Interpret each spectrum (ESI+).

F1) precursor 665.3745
(107.085,0.13) (C8H11+) | (135.117,0.88) (C10H15+) |
(136.120,0.11) | (145.049,0.07) (C6H9O4+) |
(153.127,1.00) (C10H17O+) | (154.131,0.12) |
(161.060,0.05) (C10H9O2+) | (171.138,0.14) (C10H19O2+) |
(369.206,0.04) | (427.212,0.06) |
(473.220,0.04) | (622.028,0.77) |
(623.032,0.08)
Call: Ion C32H57O14+, likely [M+H]+ of C32H56O14; structure open. Retention 4.1 min.

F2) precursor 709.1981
(115.039,0.06) (C5H7O3+) | (127.040,0.07) (C6H7O3+) |
(271.059,0.16) (C15H11O5+) | (283.061,0.07) (C16H11O5+) |
(295.060,0.10) (C17H11O5+) | (313.071,0.56) (C17H13O6+) |
(314.075,0.10) | (337.070,0.12) (C19H13O6+) |
(367.078,0.06) | (379.084,0.05) |
(397.092,0.16) (C21H17O8+) | (415.102,0.29) (C21H19O9+) |
(416.106,0.07) | (433.113,1.00) (C21H21O10+) |
(434.116,0.29) | (589.152,0.05) |
(709.201,0.17) (C32H37O18+ precursor)
Call: Ion formula probably C32H37O18+. Retention 4.0 min.

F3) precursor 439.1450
(85.029,0.09) (C4H5O2+) | (97.028,0.08) (C5H5O2+) |
(99.044,0.13) (C5H7O2+) | (103.039,0.13) (C4H7O3+) |
(109.028,0.26) (C6H5O2+) | (127.039,1.00) (C6H7O3+) |
(128.042,0.06) | (129.018,0.07) (C5H5O4+) |
(145.049,0.18) (C6H9O4+) | (147.029,0.05) (C5H7O5+) |
(187.060,0.04) (C8H11O5+) | (213.039,0.14) (C9H9O6+) |
(231.050,0.18) (C9H11O7+)
Call: Ion C17H27O13+, likely [M+H]+ of C17H26O13; structure open. Class: Saccharolipids. Retention 2.8 min.

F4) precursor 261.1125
(103.055,0.10) (C8H7+) | (131.049,1.00) (C9H7O+) |
(132.052,0.09) | (159.044,0.08) (C10H7O2+) |
(161.060,0.07) (C10H9O2+) | (189.054,0.92) (C11H9O3+ loss of C4H8O) |
(190.058,0.06)
Call: Tentatively Isomeranzin, COc1ccc2ccc(=O)oc2c1CC(=O)C(C)C or a related isomer (C15H16O4, [M+H]+). Class: Coumarins and derivatives. Retention 4.3 min.
Possible structures (probability): Meranzin, COc1ccc2ccc(=O)oc2c1CC(O)C(C)(C)O as [M+H-H2O]+: 13%; Isomeranzin, COc1ccc2ccc(=O)oc2c1CC(=O)C(C)C as [M+H]+: 9%; Meranzin, COc1ccc2ccc(=O)oc2c1CC1OC1(C)C as [M+H]+: 8%; something else: 70%

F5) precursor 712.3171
(161.061,0.47) (C10H9O2+) | (349.181,0.24) (C23H25O3+) |
(369.209,0.30) (C26H27NO+•) | (391.190,0.26) (C25H27O4+) |
(393.208,0.19) | (395.183,0.15) |
(409.196,0.18) | (411.216,0.16) (C25H31O5+) |
(413.196,0.26) (C24H29O6+) | (419.186,0.19) |
(437.197,0.35) | (455.205,0.29) (C26H31O7+) |
(515.233,0.22) (C21H39O14+) | (555.223,1.00) |
(599.250,0.17) (C32H39O11+) | (613.261,0.19) |
(617.262,0.16) | (657.253,0.25)
Call: Ion formula probably C34H50NO15+. Retention 5.1 min.

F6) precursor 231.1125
(118.065,0.06) (C8H8N+) | (130.065,0.15) (C9H8N+ indolylmethyl (quinolinium)) |
(143.072,0.32) (C10H9N+•) | (144.078,0.09) |
(146.058,0.09) | (154.065,0.11) (C11H8N+ loss of C2H7NO2) |
(156.081,0.14) (C11H10N+ loss of C2H5NO2) | (157.088,0.14) (C11H11N+•) |
(158.096,1.00) (C11H12N+ loss of C2H3NO2) | (159.101,0.05) |
(167.071,0.07) | (168.080,0.33) (C12H10N+ loss of CH5NO2) |
(169.086,0.06) | (214.085,0.05)
Call: [M+H]+ of C13H14N2O2, probably Tetrahydroharman-3-carboxylic acid, CC1NC(C(=O)O)Cc2c1[nH]c1ccccc21. Class: Harmala alkaloids. Retention 2.5 min.
Possible structures for C13H14N2O2 [M+H]+ (probability): Tetrahydroharman-3-carboxylic acid, CC1NC(C(=O)O)Cc2c1[nH]c1ccccc21: 73%; CC1c2c([nH]c3ccccc23)CNC1C(=O)O: 4%; something else: 23%

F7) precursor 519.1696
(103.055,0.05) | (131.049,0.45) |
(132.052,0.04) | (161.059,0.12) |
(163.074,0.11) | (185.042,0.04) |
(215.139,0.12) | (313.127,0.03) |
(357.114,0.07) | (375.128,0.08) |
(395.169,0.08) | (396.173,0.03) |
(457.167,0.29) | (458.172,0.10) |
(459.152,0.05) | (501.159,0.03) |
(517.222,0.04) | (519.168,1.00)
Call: Tentative formulas, best first: C27H27N4O5S+, score 0.17. Fragments with one fitting formula: 103.055 C8H7+. Retention 3.3 min.

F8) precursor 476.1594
(133.065,0.19) (C9H9O+) | (161.060,1.00) (C10H9O2+) |
(162.064,0.10) | (193.086,0.50) (C11H13O3+) |
(194.090,0.07)
Call: Ion formula probably C20H30NO10S+. Retention 1.5 min.

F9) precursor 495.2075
(85.030,0.17) | (99.045,0.11) (C5H7O2+) |
(103.039,0.14) (C4H7O3+) | (109.028,0.29) (C6H5O2+) |
(127.039,1.00) (C6H7O3+) | (128.044,0.11) |
(129.018,0.06) (C5H5O4+) | (145.049,0.21) (C6H9O4+) |
(147.030,0.07) (C5H7O5+) | (169.047,0.06) |
(193.048,0.05) | (195.031,0.05) |
(213.037,0.14) | (231.051,0.18) |
(253.071,0.05) (C12H13O6+) | (273.061,0.05) (C11H13O8+) |
(339.072,0.06) | (375.091,0.07)
Call: Ion formula probably C21H35O13+. Another ion of the same compound would help confirm this. Retention 4.7 min.

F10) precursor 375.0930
(99.044,0.08) (C5H7O2+) | (109.028,0.08) (C6H5O2+) |
(127.039,0.11) (C6H7O3+) | (145.028,0.35) (C9H5O2+) |
(146.031,0.04) | (149.061,0.05) |
(177.054,1.00) (C10H9O3+) | (178.056,0.11) |
(195.065,0.44) (C10H11O4+)
Call: Ion formula probably C15H19O11+. Another ion of the same compound would help confirm this. Retention 2.8 min.

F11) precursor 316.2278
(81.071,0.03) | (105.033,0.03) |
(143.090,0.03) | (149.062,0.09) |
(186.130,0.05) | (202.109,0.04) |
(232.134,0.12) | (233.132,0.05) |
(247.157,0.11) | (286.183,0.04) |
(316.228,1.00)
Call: Composition C20H30NO2+; not identified further. This scan alone may not settle the call. Retention 4.8 min.

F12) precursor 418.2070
(93.069,0.08) (C7H9+) | (105.034,1.00) (C7H5O+) |
(107.086,0.27) (C8H11+) | (135.117,0.10) (C10H15+) |
(251.054,0.07)
Call: Ion C19H32NO9+, likely [M+NH4]+ of C19H28O9; structure open. This scan alone may not settle the call. Retention 4.8 min.

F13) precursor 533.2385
(145.063,0.15) | (159.081,0.15) (C11H11O+) |
(161.060,1.00) (C10H9O2+) | (161.094,0.12) |
(162.066,0.12) | (169.100,0.14) |
(175.076,0.12) (C11H11O2+) | (185.097,0.17) (C13H13O+) |
(187.076,0.17) (C12H11O2+) | (197.094,0.16) |
(199.113,0.14) (C14H15O+) | (205.050,0.22) (C11H9O4+) |
(227.105,0.18) | (243.104,0.27) |
(255.137,0.12) (C17H19O2+) | (367.192,0.15) |
(369.207,0.23) (C23H29O4+) | (411.218,0.15) (C25H31O5+)
Call: Tentatively Nomilinic acid, CC(=O)OC(CC(=O)O)C1(C)C(C(C)(C)O)CC(=O)C2(C)C1CCC1(C)C(c3ccoc3)OC(=O)C3OC312 or a related isomer (C28H36O10, [M+H]+). Retention 5.1 min.
Possible structures for C28H36O10 [M+H]+ (probability): Nomilinic acid, CC(=O)OC(CC(=O)O)C1(C)C(C(C)(C)O)CC(=O)C2(C)C1CCC1(C)C(c3ccoc3)OC(=O)C3OC312: 29%; CC(=O)OC(C)(C)C1C(=O)CC2(C)C(CCC3(C)C(c4ccoc4)OC(=O)C4OC432)C1(C)C(O)CC(=O)O: 6%; CC(=O)OC1CC2C(C)(C)OC(=O)CC(O)C2(C)C2C(O)CC3(C)C(c4ccoc4)OC(=O)C4OC43C12C: 5%; something else: 60%

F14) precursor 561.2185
(85.029,0.10) (C4H5O2+) | (93.071,0.15) |
(97.028,0.08) (C5H5O2+) | (103.039,0.13) (C4H7O3+) |
(109.029,0.21) (C6H5O2+) | (123.117,0.10) (C9H15+) |
(127.039,1.00) (C6H7O3+) | (128.042,0.08) |
(135.118,0.06) (C10H15+) | (144.102,0.08) |
(145.049,0.25) (C6H9O4+) | (147.028,0.07) (C5H7O5+) |
(151.110,0.09) | (213.040,0.18) (C9H9O6+) |
(231.051,0.17) (C9H11O7+) | (273.060,0.07) (C11H13O8+) |
(291.071,0.09) (C11H15O9+) | (375.093,0.09) (C15H19O11+)
Call: Ion C25H37O14+, likely [M+H]+ of C25H36O14; structure open. Retention 3.7 min.

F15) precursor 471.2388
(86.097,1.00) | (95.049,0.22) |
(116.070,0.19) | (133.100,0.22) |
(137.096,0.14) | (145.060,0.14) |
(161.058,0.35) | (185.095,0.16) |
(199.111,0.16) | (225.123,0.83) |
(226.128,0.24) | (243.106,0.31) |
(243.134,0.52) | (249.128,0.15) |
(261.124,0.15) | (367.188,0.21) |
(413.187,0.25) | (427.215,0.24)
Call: Fragments with one fitting formula: 145.060 C5H9N2O3+, 137.096 C9H13O+, 95.049 C6H7O+, 86.097 C5H12N+. Possible markers: 86.097 (leucine or isoleucine immonium). Retention 4.3 min.

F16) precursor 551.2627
(85.029,0.10) (C4H5O2+) | (97.030,0.13) |
(103.039,0.15) (C4H7O3+) | (109.030,0.14) |
(127.039,1.00) (C6H7O3+) | (145.050,0.25) (C6H9O4+) |
(177.052,0.08) (C8H10NaO3+) | (187.061,0.06) |
(213.039,0.17) (C9H9O6+) | (231.050,0.30) (C9H11O7+) |
(253.069,0.07) (C10H14NaO6+) | (273.060,0.12) (C11H13O8+) |
(287.127,0.11) (C15H20NaO4+) | (291.072,0.11) |
(339.070,0.08) | (357.079,0.07) |
(375.094,0.18) | (393.106,0.09)
Call: Ion formula probably C30H40NaO8+. Retention 4.5 min.

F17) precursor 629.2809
(99.045,0.05) | (109.029,0.10) (C6H5O2+) |
(127.039,0.49) (C6H7O3+) | (145.050,0.12) (C6H9O4+) |
(187.059,0.10) (C8H11O5+) | (213.039,0.07) (C9H9O6+) |
(219.175,0.09) (C15H23O+) | (231.050,0.14) (C9H11O7+) |
(237.185,1.00) (C15H25O2+) | (238.189,0.17) |
(273.062,0.05) | (291.070,0.08) (C11H15O9+) |
(357.083,0.05) (C15H17O10+) | (375.091,0.06) (C15H19O11+)
Call: Ion C30H45O14+, likely [M+H]+ of C30H44O14; structure open. Retention 4.8 min.

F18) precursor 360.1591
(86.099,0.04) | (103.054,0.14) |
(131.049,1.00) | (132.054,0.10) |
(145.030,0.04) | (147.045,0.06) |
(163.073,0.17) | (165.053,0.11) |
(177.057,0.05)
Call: Tentative formulas, best first: C15H26N3O5S+, score 0.51. If right, neutral C15H25N3O5S, [M+H]+. Assuming C15H26N3O5S+: fragments: 147.045 C9H7O2+, 131.049 C9H7O+, 103.054 C8H7+. Retention 1.8 min.

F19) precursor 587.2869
(120.081,1.00) (C8H10N+) | (146.060,0.30) (C9H8NO+) |
(177.055,0.12) (C10H9O3+) | (188.144,0.56) (C13H18N+) |
(232.158,0.28) (C14H20N2O+•) | (242.118,0.11) (C15H16NO2+) |
(259.144,0.12) (C15H19N2O2+) | (270.112,0.11) (C16H16NO3+) |
(277.135,0.11) (C18H17N2O+) | (282.113,0.16) (C17H16NO3+) |
(293.129,0.13) (C18H17N2O2+) | (309.123,0.19) (C18H17N2O3+) |
(329.150,0.11) (C18H21N2O4+) | (417.181,0.33) (C25H25N2O4+) |
(418.182,0.12) | (458.206,0.11) (C27H28N3O4+) |
(502.198,0.80) (C28H28N3O6+ loss of C5H11N) | (503.201,0.26)
Call: Ion C33H39N4O6+, likely [M+H]+ of C33H38N4O6; structure open. Class: Carboxylic acids and derivatives. Retention 4.2 min.

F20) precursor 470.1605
(95.086,0.20) (C7H11+) | (103.054,0.09) (C8H7+) |
(123.080,0.33) (C8H11O+) | (127.039,0.10) (C6H7O3+) |
(131.049,1.00) (C9H7O+) | (132.052,0.10) |
(135.117,0.10) (C10H15+) | (149.097,0.21) (C10H13O+) |
(161.133,0.12) (C12H17+) | (162.022,0.13) (C5H8NO3S+) |
(163.075,0.23) (C10H11O2+) | (165.129,0.08) |
(173.092,0.08) (C7H13N2O3+) | (179.049,0.19) |
(189.129,0.09) | (191.080,0.14) |
(207.138,0.47) (C13H19O2+) | (307.127,0.08) (C19H19N2S+)
Call: Ion C20H28N3O8S+, likely [M+H]+ of C20H27N3O8S; structure open. Class: Carboxylic acids and derivatives. This scan alone may not settle the call. Retention 3.5 min.
Possible structures for C20H27N3O8S [M+H]+ (probability): COc1cc(C=CCSCC(NC(=O)CCC(N)C(=O)O)C(=O)NCC(=O)O)ccc1O: 19%; COc1cc(C=CCNC(CCC(=O)NC(CS)C(=O)NCC(=O)O)C(=O)O)ccc1O (in silico): 4%; something else: 77%

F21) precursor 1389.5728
(161.060,0.06) (C10H9O2+) | (391.191,0.05) (C25H27O4+) |
(393.206,0.07) (C25H29O4+) | (409.201,0.09) (C25H29O5+) |
(411.217,0.16) (C25H31O5+) | (413.197,0.07) (C24H29O6+) |
(419.202,0.09) (C30H27O2+) | (427.211,0.10) (C25H31O6+) |
(437.196,0.09) (C26H29O6+) | (455.207,0.15) (C26H31O7+) |
(469.223,0.16) (C27H33O7+) | (470.226,0.05) |
(471.237,0.07) (C27H35O7+) | (487.233,0.30) (C27H35O8+) |
(488.236,0.08) | (515.228,1.00) (C28H35O9+) |
(516.231,0.29) | (517.234,0.06)
Call: Ion formula probably C68H93O30+. Retention 4.3 min.
Possible structures for C34H46O15 [2M+H]+ (probability): Nomilin glucoside, CC(=O)OC1CC(=O)OC(C)(C)C2CC(=O)C3(C)C(CCC(C)(C(OC4OC(CO)C(O)C(O)C4O)c4ccoc4)C34OC4C(=O)O)C12C: 16%; CC(=O)OC(CC(=O)O)C1(C)C(C(C)(C)OC2OC(CO)C(O)C(O)C2O)CC(=O)C2(C)C1CCC1(C)C(c3ccoc3)OC(=O)C3OC312: 5%; something else: 79%

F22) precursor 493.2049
(127.038,0.07) (C4H8NaO3+) | (177.058,0.05) |
(213.038,0.04) | (331.152,1.00) (C17H24NaO5+) |
(332.153,0.12) | (493.207,0.22) (C23H34NaO10+ precursor)
Call: Ion formula probably C23H34NaO10+. Retention 4.7 min.

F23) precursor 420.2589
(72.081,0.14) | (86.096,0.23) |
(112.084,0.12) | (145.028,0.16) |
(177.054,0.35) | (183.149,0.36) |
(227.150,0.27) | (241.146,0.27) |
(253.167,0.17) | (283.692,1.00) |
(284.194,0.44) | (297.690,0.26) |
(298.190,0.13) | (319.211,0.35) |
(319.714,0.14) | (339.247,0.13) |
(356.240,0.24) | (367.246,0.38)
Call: Fragments with one fitting formula: 86.096 C5H12N+, 72.081 C4H10N+. Possible markers: 86.096 (leucine or isoleucine immonium). Retention 3.4 min.

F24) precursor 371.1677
(145.027,0.06) | (147.043,0.23) (C9H7O2+) |
(149.057,0.03) (C7H10NaO2+) | (177.054,0.07) (C10H9O3+) |
(195.018,0.02) | (371.168,1.00) (C16H28NaO8+ precursor)
Call: Ion formula probably C16H28NaO8+. Retention 2.1 min.

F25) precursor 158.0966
(115.053,0.12) (C9H7+ loss of C2H5N) | (116.062,0.04) |
(117.058,0.09) | (130.066,0.08) (C9H8N+ loss of C2H4) |
(131.074,0.05) | (141.073,0.05) |
(142.066,0.15) (C10H8N+ loss of CH4) | (143.073,1.00) (C10H9N+•) |
(144.072,0.06) | (156.083,0.09) |
(158.096,0.20) (C11H12N+ precursor)
Call: Ion C11H12N+, likely [M+H]+ of C11H11N; structure open. Retention 2.0 min.

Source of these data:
Source given for the study: food metagenome
MS platform: maXis
Run details: method: dilution 1x; material: orange juice
Data set: GFOP - subsets - Qemistree
